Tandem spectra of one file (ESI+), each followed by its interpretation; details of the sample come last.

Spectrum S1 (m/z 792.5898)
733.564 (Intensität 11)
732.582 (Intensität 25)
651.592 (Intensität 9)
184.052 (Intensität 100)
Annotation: Ion formula probably C46H83NO7P+. A better scan would help confirm this. Elutes at 1170 s.

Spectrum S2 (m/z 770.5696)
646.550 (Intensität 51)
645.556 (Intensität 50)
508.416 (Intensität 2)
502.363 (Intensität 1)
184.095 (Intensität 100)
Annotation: Ion formula probably C43H81NO8P+. Elutes at 1092 s.

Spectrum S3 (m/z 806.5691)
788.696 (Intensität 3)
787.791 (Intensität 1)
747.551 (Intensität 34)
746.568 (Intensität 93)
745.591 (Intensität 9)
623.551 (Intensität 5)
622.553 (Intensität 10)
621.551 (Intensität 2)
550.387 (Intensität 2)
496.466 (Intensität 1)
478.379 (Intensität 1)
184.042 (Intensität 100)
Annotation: Ion formula probably C46H81NO8P+. Elutes at 1116 s.

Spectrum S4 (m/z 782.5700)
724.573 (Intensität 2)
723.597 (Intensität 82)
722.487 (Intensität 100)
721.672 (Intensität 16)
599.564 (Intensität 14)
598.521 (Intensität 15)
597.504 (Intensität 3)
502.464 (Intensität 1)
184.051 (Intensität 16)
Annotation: Probably PC 36:4, C44H80NO8P, as [M+H]+. Elutes at 1141 s.
Fragment ions: 184.051 C12H8O2+•; 598.521 C39H68NO3+; 599.564 C37H75O5+; 722.487 C41H71O8P+•

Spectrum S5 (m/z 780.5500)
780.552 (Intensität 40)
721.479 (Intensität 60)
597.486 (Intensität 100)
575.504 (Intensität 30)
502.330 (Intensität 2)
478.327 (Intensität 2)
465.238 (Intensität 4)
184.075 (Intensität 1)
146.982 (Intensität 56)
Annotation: Ion C42H80NNaO8P+, likely [M+Na]+ of C42H80NO8P; structure open. Class: Glycerophospholipids. Elutes at 1135 s.
Fragment ions: 146.982 C2H5NaO4P+; 465.238 C23H39NaO6P+; 721.479 C39H71NaO8P+; 780.552 C42H80NNaO8P+ (precursor)

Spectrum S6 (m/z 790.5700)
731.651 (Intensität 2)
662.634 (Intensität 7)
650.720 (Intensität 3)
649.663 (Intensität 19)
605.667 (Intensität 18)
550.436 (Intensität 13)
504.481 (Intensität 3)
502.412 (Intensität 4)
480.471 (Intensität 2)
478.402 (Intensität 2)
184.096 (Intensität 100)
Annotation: Ion formula probably C46H81NO7P+. A better scan would help confirm this. Elutes at 1151 s.

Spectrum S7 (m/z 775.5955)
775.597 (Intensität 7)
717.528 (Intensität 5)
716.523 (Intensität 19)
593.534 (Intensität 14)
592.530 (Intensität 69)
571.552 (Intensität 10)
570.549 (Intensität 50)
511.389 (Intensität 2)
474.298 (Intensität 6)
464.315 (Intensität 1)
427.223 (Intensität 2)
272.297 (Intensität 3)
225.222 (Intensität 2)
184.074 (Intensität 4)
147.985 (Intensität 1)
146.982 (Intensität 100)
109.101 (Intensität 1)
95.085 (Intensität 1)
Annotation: Ion formula probably C42H84N2O8P+. Class: Glycerophospholipids. A better scan would help confirm this. Elutes at 1162 s.
Fragment ions: 184.074 C5H15NO4P+; 474.298 C24H45NO6P+; 592.530 C37H70NO4+; 716.523 C39H75NO8P+; 775.597 C42H84N2O8P+ (precursor)

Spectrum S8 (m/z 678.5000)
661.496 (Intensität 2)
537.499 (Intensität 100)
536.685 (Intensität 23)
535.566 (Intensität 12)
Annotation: Reads as inorganic or metal-containing ion. A better scan would help confirm this. Elutes at 1085 s.

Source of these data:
Acquired on: LTQ Velos ETD
Method: LC-MS/MS lipidomics positive mode
Run type: pooled QC
Title: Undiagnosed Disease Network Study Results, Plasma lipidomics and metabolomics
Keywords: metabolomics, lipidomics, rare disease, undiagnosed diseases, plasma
